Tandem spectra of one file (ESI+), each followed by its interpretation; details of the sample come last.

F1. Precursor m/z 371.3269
(85.028; 66) = C4H5O2+
(268.263; 999) = C17H34NO+
(269.268; 315)
(280.297; 73)
(292.173; 44)
(311.292; 73)
(355.191; 45)
ID: Ion formula probably C21H43N2O3+. A better scan would help confirm this. Estimated probability 0.86. Observed at 1.0 min.

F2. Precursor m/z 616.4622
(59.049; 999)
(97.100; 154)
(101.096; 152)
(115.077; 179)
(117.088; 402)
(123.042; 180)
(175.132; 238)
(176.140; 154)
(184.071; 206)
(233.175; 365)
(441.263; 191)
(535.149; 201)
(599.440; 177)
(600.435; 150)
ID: Tentatively PPG (10), CC(O)COC(C)COC(C)COC(C)COC(C)COC(C)COC(C)COC(C)COC(C)COC(C)CO (C30H62O11, [M+NH4]+). Observed at 1.0 min.

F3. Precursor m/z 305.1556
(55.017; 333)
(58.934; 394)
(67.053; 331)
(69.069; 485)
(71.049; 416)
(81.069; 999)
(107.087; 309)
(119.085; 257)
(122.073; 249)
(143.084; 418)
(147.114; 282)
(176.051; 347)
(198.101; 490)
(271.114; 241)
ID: Small ions: 119.085 C9H11+, 81.069 C6H9+, 69.069 C5H9+. Observed at 0.9 min.

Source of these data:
Source: Tunicata
Instrument: 6545 Q-TOF LC/MS
Preparation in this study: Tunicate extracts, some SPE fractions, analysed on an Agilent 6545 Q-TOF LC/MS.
Method: Agilent 6545 Q-TOF LC/MS
Material: tunicate
Project: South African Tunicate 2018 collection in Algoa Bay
